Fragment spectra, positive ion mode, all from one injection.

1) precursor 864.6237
75.0447 52 C3H7O2+
87.0445 21 C4H7O2+
97.0652 32 C6H9O+
99.0808 36 C6H11O+
113.0600 37 C6H9O2+
115.0756 100 C6H11O2+
117.0912 78 C6H13O2+
133.0860 91 C6H13O3+
173.1172 73 C9H17O3+
175.1329 29 C9H19O3+
191.1276 46 C9H19O4+
231.1586 14 C12H23O4+
249.1698 20 C12H25O5+
358.2542 17 C26H32N+
Which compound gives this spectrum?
Likely formula C42H86O16 ([M+NH4]+, ion C42H90NO16+). Observed at 6.4 min.

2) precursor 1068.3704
89.0602 37 C4H9O2+
133.0860 10 C6H13O3+
149.0233 100 C8H5O3+
193.0495 71 C10H9O4+
237.0756 27 C12H13O5+
281.1018 31 C14H17O6+
473.1442 21 C24H25O10+
517.1707 5 C26H29O11+
709.2126 5 C36H37O15+
What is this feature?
Likely formula C52H58O23 ([M+NH4]+, ion C52H62NO23+). Observed at 6.4 min.
Possible structures for C52H58O23 [M+NH4]+ (probability): 14% Cochphthester G, O=C(OCCOCCO)c1ccccc1C(=O)OCCOCCOC(=O)c1ccccc1C(=O)OCCOCCOC(=O)c1ccccc1C(=O)OCCOCCOC(=O)c1ccccc1C(=O)OCCOCCO | 4% O=C(OCCO)c1ccccc1C(=O)OCCOCCOC(=O)c1ccccc1C(=O)OCCOCCOC(=O)c1ccccc1C(=O)OCCOCCOC(=O)c1ccccc1C(=O)OCCOCCOCCO (in silico) | 82% none of these

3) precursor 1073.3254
129.0523 15 C4H10NaO3+
149.0232 8 C8H5O3+
193.0497 6 C10H9O4+
277.0680 9 C12H14NaO6+
347.1099 15 C16H20NaO7+
365.1206 53 C16H22NaO8+
513.1405 4
583.1775 12
601.1893 16
749.2111 3
819.2460 4
837.2644 5
1073.3253 100 C52H58NaO23+ precursor
Annotation?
[M+Na]+ of C52H58O23, probably Cochphthester G, O=C(OCCOCCO)c1ccccc1C(=O)OCCOCCOC(=O)c1ccccc1C(=O)OCCOCCOC(=O)c1ccccc1C(=O)OCCOCCOC(=O)c1ccccc1C(=O)OCCOCCO. Class: Benzene and substituted derivatives. Observed at 6.4 min.
Possible structures for C52H58O23 [M+Na]+ (probability): 74% Cochphthester G, O=C(OCCOCCO)c1ccccc1C(=O)OCCOCCOC(=O)c1ccccc1C(=O)OCCOCCOC(=O)c1ccccc1C(=O)OCCOCCOC(=O)c1ccccc1C(=O)OCCOCCO | 26% none of these

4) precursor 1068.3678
89.0602 36 C4H9O2+
133.0860 11 C6H13O3+
149.0233 100 C8H5O3+
193.0496 73 C10H9O4+
237.0756 26 C12H13O5+
281.1018 32 C14H17O6+
325.1279 4
473.1442 21 C24H25O10+
517.1705 5 C26H29O11+
709.2119 6 C36H37O15+
Best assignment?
Likely formula C52H58O23 ([M+NH4]+, ion C52H62NO23+). Observed at 6.4 min.
Possible structures for C52H58O23 [M+NH4]+ (probability): 14% Cochphthester G, O=C(OCCOCCO)c1ccccc1C(=O)OCCOCCOC(=O)c1ccccc1C(=O)OCCOCCOC(=O)c1ccccc1C(=O)OCCOCCOC(=O)c1ccccc1C(=O)OCCOCCO | 4% O=C(OCCO)c1ccccc1C(=O)OCCOCCOC(=O)c1ccccc1C(=O)OCCOCCOC(=O)c1ccccc1C(=O)OCCOCCOC(=O)c1ccccc1C(=O)OCCOCCOCCO (in silico) | 82% none of these

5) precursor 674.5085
85.0653 18 C5H9O+
87.0445 14 C4H7O2+
99.0809 60 C6H11O+
114.0724 19
115.0756 46 C6H11O2+
117.0912 100 C6H13O2+
149.0235 24 C8H5O3+
149.0960 14 C10H13O+
157.1222 27 C9H17O2+
163.1117 15 C11H15O+
175.1329 46 C9H19O3+
215.1638 15 C12H23O3+
233.1915 47 C16H25O+
346.2547 44 C25H32N+
Annotation?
Ion formula C33H72NO12+; adduct and structure open. Class: Organooxygen compounds. A better scan would help confirm this. Observed at 6.4 min.

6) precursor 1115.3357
87.0446 17 C4H7O2+
129.0523 14 C4H10NaO3+
149.0241 8 C8H5O3+
171.0635 7 C6H12NaO4+
193.0502 6 C10H9O4+
277.0700 10
306.3331 5
347.1117 16
365.1205 41 C16H22NaO8+
407.1310 23
583.1816 10
601.1893 14
643.2009 11
1115.3361 100 C54H60NaO24+ precursor
What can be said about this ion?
Likely formula C54H60O24 ([M+Na]+, ion C54H60NaO24+). Observed at 6.5 min.
Possible structures for C54H60O24 [M+Na]+ (probability): 16% CC(=O)OCCOCCOC(=O)c1ccccc1C(=O)OCCOCCOC(=O)c1ccccc1C(=O)OCCOCCOC(=O)c1ccccc1C(=O)OCCOCCOC(=O)c1ccccc1C(=O)OCCOCCO (in silico) | 84% none of these

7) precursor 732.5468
81.0704 13 C6H9+
85.0653 18 C5H9O+
97.0652 11 C6H9O+
99.0808 54 C6H11O+
101.0965 8 C6H13O+
115.0756 35 C6H11O2+
117.0912 100 C6H13O2+
127.1118 14 C8H15O+
143.1066 9 C8H15O2+
155.1065 13 C9H15O2+
157.1223 26 C9H17O2+
175.1328 42 C9H19O3+
215.1640 15 C12H23O3+
233.1745 16 C12H25O4+
What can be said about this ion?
[M+NH4]+ of C36H74O13; best candidate, uncertain: PPG (12), CC(O)COC(C)COC(C)COC(C)COC(C)COC(C)COC(C)COC(C)COC(C)COC(C)COC(C)COC(C)CO. Class: Organooxygen compounds. Observed at 6.5 min.
Possible structures for C36H74O13 [M+NH4]+ (probability): 53% PPG (12), CC(O)COC(C)COC(C)COC(C)COC(C)COC(C)COC(C)COC(C)COC(C)COC(C)COC(C)COC(C)CO | 47% none of these

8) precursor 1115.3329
87.0445 14 C4H7O2+
129.0522 11 C4H10NaO3+
149.0232 14 C8H5O3+
171.0627 11 C6H12NaO4+
193.0499 14 C10H9O4+
277.0678 13 C12H14NaO6+
347.1104 10 C16H20NaO7+
365.1219 45
391.9677 6
407.1316 28 C18H24NaO9+
583.1768 6
601.1880 14
643.1926 6
1115.3326 100 C54H60NaO24+ precursor
What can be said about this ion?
Likely formula C54H60O24 ([M+Na]+, ion C54H60NaO24+). Observed at 6.5 min.
Possible structures for C54H60O24 [M+Na]+ (probability): 16% CC(=O)OCCOCCOC(=O)c1ccccc1C(=O)OCCOCCOC(=O)c1ccccc1C(=O)OCCOCCOC(=O)c1ccccc1C(=O)OCCOCCOC(=O)c1ccccc1C(=O)OCCOCCO (in silico) | 84% none of these

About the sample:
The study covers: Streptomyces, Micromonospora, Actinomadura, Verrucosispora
Instrument: Q Exactive
Preparation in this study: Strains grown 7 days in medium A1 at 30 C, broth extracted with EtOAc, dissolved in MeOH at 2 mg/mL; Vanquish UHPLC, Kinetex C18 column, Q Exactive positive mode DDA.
Method: Q Exactive, C18, positive mode
Strain: PTE-003
Material: bacterial culture crude extract
Time: 7 days
Medium: medium A1
Extract: ethyl acetate
Dataset: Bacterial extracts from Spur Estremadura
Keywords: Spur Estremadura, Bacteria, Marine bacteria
